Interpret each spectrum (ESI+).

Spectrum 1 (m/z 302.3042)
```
57.070 55 = C4H9+
67.055 30 = C5H7+
69.070 37 = C5H9+
71.086 44 = C5H11+
81.070 65 = C6H9+
83.086 35 = C6H11+
88.076 67
95.085 94 = C7H11+
97.101 36 = C7H13+
106.086 61
109.101 60 = C8H13+
119.086 25
121.101 72 = C9H13+
123.118 35
133.101 29
137.096 56
139.114 27
147.117 27
180.102 42
257.190 112
284.294 55 = C18H38NO+ loss of H2O
302.304 999 = precursor
```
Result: Ion formula C18H40NO2+; adduct and structure open. This scan alone may not settle the call. (p = 0.98). Retention time: 293 s.

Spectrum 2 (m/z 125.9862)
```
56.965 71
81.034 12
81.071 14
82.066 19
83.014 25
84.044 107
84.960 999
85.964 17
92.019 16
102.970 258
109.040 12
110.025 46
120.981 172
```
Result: Likely calcium adduct ion: CaC3H4NO2+. (p = 0.65). Retention time: 294 s.

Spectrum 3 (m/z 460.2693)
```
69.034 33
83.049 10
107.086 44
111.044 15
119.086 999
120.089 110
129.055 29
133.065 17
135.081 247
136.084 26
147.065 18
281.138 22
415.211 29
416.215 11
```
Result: By mass alone: 119.086 C9H11+. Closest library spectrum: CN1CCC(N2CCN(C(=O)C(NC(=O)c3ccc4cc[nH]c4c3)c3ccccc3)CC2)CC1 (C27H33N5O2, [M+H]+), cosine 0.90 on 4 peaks; too weak to name it. Retention time: 294 s.

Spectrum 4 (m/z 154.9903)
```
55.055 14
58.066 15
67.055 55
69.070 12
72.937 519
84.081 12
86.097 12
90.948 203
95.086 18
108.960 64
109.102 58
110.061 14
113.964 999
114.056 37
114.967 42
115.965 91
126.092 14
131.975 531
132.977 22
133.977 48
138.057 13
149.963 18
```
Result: Likely inorganic or metal-containing ion. (p = 0.80). Retention time: 296 s.

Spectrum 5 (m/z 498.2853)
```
59.050 128 = C3H7O+
81.070 76 = C6H9+
87.044 901 = C4H7O2+
88.048 43
95.085 70 = C7H11+
107.087 48
109.102 69 = C8H13+
121.103 53
123.117 64 = C9H15+
126.022 300 = C2H8NO3S+
159.119 45
165.091 999 = C10H13O2+
166.095 122
208.067 50
209.136 51 = C13H21S+
213.167 41 = C13H25S+
221.193 41
319.247 50
337.253 92 = C24H33O+
346.205 129 = C17H32NO4S+
462.268 95 = C26H40NO4S+ loss of 2 H2O
464.282 135
```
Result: C26H44NO6S+; most likely C26H43NO6S as [M+H]+. No structure assigned. Likely class: Prenol lipids. (p = 0.82). Retention time: 297 s.
Chance of each structure for C26H43NO6S [M+H]+: 0.15 Cc1c(C)c2c(c(C)c1O)CCC(C)(CCCC(C)CCCC(C)C(=O)NCCS(=O)(=O)O)O2 (in silico); 0.85 not listed

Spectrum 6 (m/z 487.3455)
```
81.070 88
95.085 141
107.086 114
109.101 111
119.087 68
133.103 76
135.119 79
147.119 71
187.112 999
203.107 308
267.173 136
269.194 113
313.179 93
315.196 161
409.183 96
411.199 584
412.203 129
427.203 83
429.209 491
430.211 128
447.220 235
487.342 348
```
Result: By mass alone: 109.101 C8H13+, 107.086 C8H11+, 95.085 C7H11+, 81.070 C6H9+. Retention time: 299 s.

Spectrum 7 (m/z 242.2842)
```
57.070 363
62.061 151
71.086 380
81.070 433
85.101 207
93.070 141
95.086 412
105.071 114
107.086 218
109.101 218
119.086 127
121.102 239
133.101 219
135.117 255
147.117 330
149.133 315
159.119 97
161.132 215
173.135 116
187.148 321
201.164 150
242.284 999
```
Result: Ion formula C16H36N+; adduct and structure open. Retention time: 299 s.

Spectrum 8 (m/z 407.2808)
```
81.071 269 = C6H9+
93.071 160 = C7H9+
95.085 417 = C7H11+
107.087 248 = C8H11+
109.101 307 = C8H13+
119.086 105 = C9H11+
121.103 192
123.081 90 = C8H11O+
123.118 95
126.022 999
131.087 97
145.103 203
149.134 172
309.258 344 = C23H33+ loss of CH6O5
325.258 195
335.242 252
353.248 665 = C24H33O2+ loss of 3 H2O
354.257 222 = C24H34O2+•
355.263 410
371.258 400 = C24H35O3+ loss of 2 H2O
372.266 91
373.275 389
```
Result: C24H39O5+; most likely C24H38O5 as [M+H]+. No structure assigned. Likely class: Steroids and steroid derivatives. (p = 0.95). Retention time: 299 s.

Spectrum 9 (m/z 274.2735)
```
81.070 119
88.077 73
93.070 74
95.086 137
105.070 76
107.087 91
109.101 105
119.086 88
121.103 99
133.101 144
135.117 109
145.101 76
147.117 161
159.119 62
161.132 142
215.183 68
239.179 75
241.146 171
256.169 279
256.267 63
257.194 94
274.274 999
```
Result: Best ion formula, uncertain: C16H36NO2+. Retention time: 299 s.

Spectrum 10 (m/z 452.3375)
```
60.045 173
61.040 69
81.070 80 = C6H9+
95.086 75 = C7H11+
104.107 58
109.101 58 = C8H13+
121.101 62 = C9H13+
135.117 85 = C10H15+
147.117 56 = C11H15+
149.133 69 = C11H17+
161.132 70 = C12H17+
163.148 53 = C12H19+
175.148 63 = C13H19+
195.138 76 = C12H19O2+
215.179 107 = C16H23+
221.154 69 = C14H21O2+
243.210 55 = C18H27+
247.169 62 = C16H23O2+
321.257 66 = C24H33+
339.268 145 = C24H35O+
357.279 999 = C24H37O2+ loss of C2H9NO3
358.282 311
```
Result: Tentatively CC(=O)OC1CCC2(C)C(CCC3C2CC(O)C2(C)C(C(C)CCC(=O)O)CCC32)C1 or a related isomer (C26H42O5, [M+NH4]+). Likely class: Steroids and steroid derivatives. (p = 0.51). Retention time: 301 s.
Chance of each structure for C26H42O5 [M+NH4]+: 0.11 CC(=O)OC1CC2CC(O)CCC2(C)C2CCC3(C)C(C(C)CCC(=O)O)CCC3C12; 0.10 CC(=O)OC1CCC2(C)C(CCC3C2CC(O)C2(C)C(C(C)CCC(=O)O)CCC32)C1; 0.09 CC(=O)OC1CCC2(C)C(C1)CC(O)C1C2CCC2(C)C(C(C)CCC(=O)O)CCC12; 0.05 CC(=O)OC1CC2C(CCC3CC(O)CCC32C)C2CCC(C(C)CCC(=O)O)C12C; 0.65 not listed

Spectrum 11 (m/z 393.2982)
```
71.086 113 = C5H11+
81.070 243 = C6H9+
85.029 129 = C4H5O2+
93.071 107 = C7H9+
95.086 224 = C7H11+
105.071 107 = C8H9+
107.085 164 = C8H11+
109.103 157
119.086 129 = C9H11+
121.102 137 = C9H13+
133.103 108
135.117 214 = C10H15+
147.117 181 = C11H15+
149.023 273 = C8H5O3+
149.133 162 = C11H17+
150.027 197
161.133 196 = C12H17+
175.151 123
215.179 193 = C16H23+
221.157 140
357.279 999 = C24H37O2+ loss of 2 H2O
358.282 440
```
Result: C24H41O4+; most likely C24H40O4 as [M+H]+. No structure assigned. Likely class: Steroids and steroid derivatives. (p = 0.93). Retention time: 302 s.
Chance of each structure: 0.07 Hyodeoxycholic acid, CC(CCC(=O)O)C1CCC2C3CC(O)C4CC(O)CCC4(C)C3CCC12C as [M+H]+; 0.06 1beta,3alpha-Dihydroxy-5beta-cholan-24-oic Acid, CC(CCC(=O)O)C1CCC2C3CCC4CC(O)CC(O)C4(C)C3CCC12C as [M+H]+; 0.06 Deoxycholic acid, CC(CCC(=O)O)C1CCC2C3CCC4CC(O)CCC4(C)C3CC(O)C12C as [M+H]+; 0.06 CC(CCC(=O)O)C1CCC(C)C2C(O)CC3CC(O)CCC3(C)C2CC(O)C1 as [M+H-H2O]+; 0.05 CC(CCC(=O)O)C1CCC2C3CCC4CC(O)CCC4(C)C3C(O)CC12C as [M+H]+; 0.70 not listed

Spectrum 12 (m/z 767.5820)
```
81.070 75 = C6H9+
95.086 57 = C7H11+
109.101 52 = C8H13+
121.101 59 = C9H13+
133.101 51 = C10H13+
135.117 94 = C10H15+
147.117 59 = C11H15+
149.133 66 = C11H17+
161.133 75 = C12H17+
175.148 63 = C13H19+
189.164 54 = C14H21+
195.138 71 = C12H19O2+
201.164 44 = C15H21+
215.179 97 = C16H23+
221.154 72 = C14H21O2+
229.195 47 = C17H25+
243.210 55 = C18H27+
247.169 56 = C16H23O2+
321.258 55 = C24H33+
339.268 145 = C24H35O+
357.279 999 = C24H37O2+
358.282 294
```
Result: Tentatively CC(CCC(=O)OC1CCC2(C)C(CCC3C2CC(O)C2(C)C(C(C)CCC(=O)O)CCC32)C1)C1CCC2C3CCC4CC(O)CCC4(C)C3CC(O)C12C or a related isomer (C48H78O7, [M+H]+). Likely class: Steroids and steroid derivatives. (p = 0.51). Retention time: 302 s.

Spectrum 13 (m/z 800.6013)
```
135.117 39
161.132 35
175.148 38
195.138 41 = C12H19O2+
215.180 56 = C16H23+
221.153 37
243.211 34
319.242 37
321.258 34
337.252 225 = C24H33O+
338.256 58
339.268 123 = C24H35O+
355.263 716 = C24H35O2+
356.267 200
357.279 999 = C24H37O2+
358.281 50
373.274 423 = C24H37O3+
374.277 124
375.288 74 = C24H39O3+
408.311 386 = C24H42NO4+
409.314 134
410.325 55 = C24H44NO4+
```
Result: Best ion formula, uncertain: C48H82NO8+. Another ion of the same compound would help confirm this. (p = 0.74). Retention time: 303 s.

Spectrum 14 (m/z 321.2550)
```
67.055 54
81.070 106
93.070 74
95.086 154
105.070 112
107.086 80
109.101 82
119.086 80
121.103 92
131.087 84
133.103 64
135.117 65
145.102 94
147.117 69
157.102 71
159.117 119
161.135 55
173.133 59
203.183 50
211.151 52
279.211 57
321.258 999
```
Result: By mass alone: 173.133 C13H17+, 159.117 C12H15+, 157.102 C12H13+, 147.117 C11H15+, 145.102 C11H13+, 135.117 C10H15+, 119.086 C9H11+, 109.101 C8H13+, 107.086 C8H11+, 105.070 C8H9+, 95.086 C7H11+, 93.070 C7H9+, 81.070 C6H9+, 67.055 C5H7+. Retention time: 303 s.

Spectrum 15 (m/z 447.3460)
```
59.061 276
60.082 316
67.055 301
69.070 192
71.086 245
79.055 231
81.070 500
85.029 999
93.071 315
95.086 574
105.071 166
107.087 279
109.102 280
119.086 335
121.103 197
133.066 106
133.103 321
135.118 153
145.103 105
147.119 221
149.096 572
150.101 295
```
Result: By mass alone: 119.086 C9H11+, 95.086 C7H11+, 93.071 C7H9+, 85.029 C4H5O2+, 81.070 C6H9+, 79.055 C6H7+, 71.086 C5H11+, 69.070 C5H9+, 67.055 C5H7+, 60.082 C3H10N+, 59.061 C2H7N2+. Commonly read as 85.029 (the acylcarnitine marker), though other structures fit. Retention time: 304 s.

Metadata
Organism: Mus musculus
Acquired on: Q-Exactive
Preparation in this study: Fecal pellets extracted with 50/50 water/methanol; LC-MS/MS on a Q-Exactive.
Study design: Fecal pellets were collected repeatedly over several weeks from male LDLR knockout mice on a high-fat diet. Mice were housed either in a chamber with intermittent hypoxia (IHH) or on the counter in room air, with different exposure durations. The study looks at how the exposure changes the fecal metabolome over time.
Material: feces
Setting: In chamber
Extract: 50/50 water/methanol
Medium: high-fat diet
Dose: 4 weeks
Genotype: LDLR knockout
Latitude and longitude as deposited: 32.84 N, 117.26 W
Treatment: intermittent hypoxia (IHH)
Cage: 9
Time: collection 2
Study: Mouse Fecal Metabolites
MassIVE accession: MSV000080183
